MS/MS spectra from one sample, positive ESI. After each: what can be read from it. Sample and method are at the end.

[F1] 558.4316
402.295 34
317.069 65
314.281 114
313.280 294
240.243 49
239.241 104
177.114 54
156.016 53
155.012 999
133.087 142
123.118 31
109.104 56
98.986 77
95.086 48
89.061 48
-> Best ion formula, uncertain: C31H60NO7+. This spectrum alone may not be enough to confirm it. Elutes at 6.7 min.
Peak assignments: 95.086: C7H11+

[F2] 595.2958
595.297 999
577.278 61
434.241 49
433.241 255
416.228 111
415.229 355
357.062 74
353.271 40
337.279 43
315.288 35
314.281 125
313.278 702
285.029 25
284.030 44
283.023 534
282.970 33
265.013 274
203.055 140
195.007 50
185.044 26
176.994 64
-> Precursor loses C6H10O5 to 433.241, C6H12O6 to 415.229. No formula scored well. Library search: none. Elutes at 6.8 min.

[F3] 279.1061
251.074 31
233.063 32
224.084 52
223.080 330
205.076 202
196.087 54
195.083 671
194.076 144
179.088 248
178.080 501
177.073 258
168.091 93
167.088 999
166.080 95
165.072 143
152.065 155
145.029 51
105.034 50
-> Tentative formulas, best first: C15H19O3S+, score 0.12. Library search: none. Elutes at 7.0 min.

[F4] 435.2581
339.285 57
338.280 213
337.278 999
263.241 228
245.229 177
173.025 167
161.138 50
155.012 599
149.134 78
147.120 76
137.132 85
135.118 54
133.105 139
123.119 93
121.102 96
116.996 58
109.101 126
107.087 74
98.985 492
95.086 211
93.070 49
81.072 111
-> Precursor loses H3PO4 to 337.278. By mass alone: 137.132 C10H17+, 121.102 C9H13+, 109.101 C8H13+, 95.086 C7H11+. No formula scored well. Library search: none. Elutes at 7.1 min.

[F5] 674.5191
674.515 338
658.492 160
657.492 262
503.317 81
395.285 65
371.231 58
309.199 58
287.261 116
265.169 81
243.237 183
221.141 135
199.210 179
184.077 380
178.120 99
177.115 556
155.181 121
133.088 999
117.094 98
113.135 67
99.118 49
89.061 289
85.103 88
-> Precursor loses NH3 to 657.492. Tentative formulas, best first: C37H72NO9+, score 0.41. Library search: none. Elutes at 7.4 min.

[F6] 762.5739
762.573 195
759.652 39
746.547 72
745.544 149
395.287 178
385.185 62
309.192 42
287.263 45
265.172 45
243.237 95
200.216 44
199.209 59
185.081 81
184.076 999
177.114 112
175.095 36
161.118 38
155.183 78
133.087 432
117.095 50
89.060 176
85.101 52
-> Precursor loses NH3 to 745.544. By mass alone: 89.060 C4H9O2+, 85.101 C6H13+. Commonly read as 89.060 (polyethylene glycol unit), though other structures fit. No formula scored well. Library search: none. Elutes at 7.4 min.

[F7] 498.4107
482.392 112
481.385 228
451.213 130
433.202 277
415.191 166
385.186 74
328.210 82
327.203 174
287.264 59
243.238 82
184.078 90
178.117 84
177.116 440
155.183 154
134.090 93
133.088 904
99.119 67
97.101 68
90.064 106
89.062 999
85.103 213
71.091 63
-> Precursor loses NH3 to 481.385. By mass alone: 97.101 C7H13+. No formula scored well. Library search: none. Elutes at 7.5 min.

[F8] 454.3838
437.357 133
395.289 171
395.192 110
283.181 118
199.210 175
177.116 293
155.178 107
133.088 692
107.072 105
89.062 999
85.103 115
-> Precursor loses NH3 to 437.357. By mass alone: 155.178 C11H23+. No formula scored well. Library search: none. Elutes at 7.5 min.

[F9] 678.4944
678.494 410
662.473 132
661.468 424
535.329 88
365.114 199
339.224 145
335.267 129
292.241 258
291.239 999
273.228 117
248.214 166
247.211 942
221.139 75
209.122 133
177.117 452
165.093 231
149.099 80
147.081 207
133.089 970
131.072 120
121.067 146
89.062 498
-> Precursor loses NH3 to 661.468. No formula scored well. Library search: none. Elutes at 7.6 min.

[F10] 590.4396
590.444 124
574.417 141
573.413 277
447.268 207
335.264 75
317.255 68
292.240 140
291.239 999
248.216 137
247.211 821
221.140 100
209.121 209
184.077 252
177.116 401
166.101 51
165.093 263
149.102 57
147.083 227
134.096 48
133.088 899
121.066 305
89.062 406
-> Best ion formula, uncertain: C35H60NO6+. This spectrum alone may not be enough to confirm it. Elutes at 7.7 min.

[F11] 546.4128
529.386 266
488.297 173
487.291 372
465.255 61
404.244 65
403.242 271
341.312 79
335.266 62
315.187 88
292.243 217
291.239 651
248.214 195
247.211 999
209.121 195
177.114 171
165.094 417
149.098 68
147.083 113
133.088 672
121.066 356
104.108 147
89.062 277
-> Precursor loses NH3 to 529.386. By mass alone: 104.108 C5H14NO+. No formula scored well. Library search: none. Elutes at 7.7 min.

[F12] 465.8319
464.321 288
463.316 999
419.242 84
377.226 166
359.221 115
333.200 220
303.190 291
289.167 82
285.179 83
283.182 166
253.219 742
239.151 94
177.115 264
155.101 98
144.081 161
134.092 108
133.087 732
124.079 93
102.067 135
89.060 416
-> By mass alone: 144.081 C10H10N+, 89.060 C4H9O2+. Commonly read as 89.060 (polyethylene glycol unit), though other structures fit. No formula scored well. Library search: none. Elutes at 7.7 min.

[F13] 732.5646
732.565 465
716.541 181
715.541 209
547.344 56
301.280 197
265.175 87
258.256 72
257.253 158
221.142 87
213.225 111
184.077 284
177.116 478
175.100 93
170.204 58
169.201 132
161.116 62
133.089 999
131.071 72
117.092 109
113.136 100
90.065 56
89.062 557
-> By mass alone: 117.092 C6H13O2+. No formula scored well. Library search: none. Elutes at 7.8 min.

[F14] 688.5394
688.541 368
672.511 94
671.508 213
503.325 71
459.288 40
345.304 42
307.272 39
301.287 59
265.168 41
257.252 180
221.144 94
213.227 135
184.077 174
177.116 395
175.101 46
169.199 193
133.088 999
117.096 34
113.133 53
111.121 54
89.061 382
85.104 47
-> Precursor loses NH3 to 671.508. By mass alone: 113.133 C8H17+. No formula scored well. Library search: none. Elutes at 7.8 min.

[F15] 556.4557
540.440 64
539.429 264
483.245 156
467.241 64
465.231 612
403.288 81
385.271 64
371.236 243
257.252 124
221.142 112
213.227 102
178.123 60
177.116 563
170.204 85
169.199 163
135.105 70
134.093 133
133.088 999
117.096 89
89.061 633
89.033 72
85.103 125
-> Precursor loses NH3 to 539.429. By mass alone: 89.061 C4H9O2+. Commonly read as 89.061 (polyethylene glycol unit), though other structures fit. No formula scored well. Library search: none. Elutes at 7.8 min.

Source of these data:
Source given for the study: food metagenome
MS platform: maXis
Material: Infant_formula_NFS
Setting: liquid
Food category: food_source_plant
Extract: ethanol-water (9:1)
Method: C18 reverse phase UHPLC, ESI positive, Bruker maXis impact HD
Title: GFOP - Food - Beverage - Data set 1
Tags: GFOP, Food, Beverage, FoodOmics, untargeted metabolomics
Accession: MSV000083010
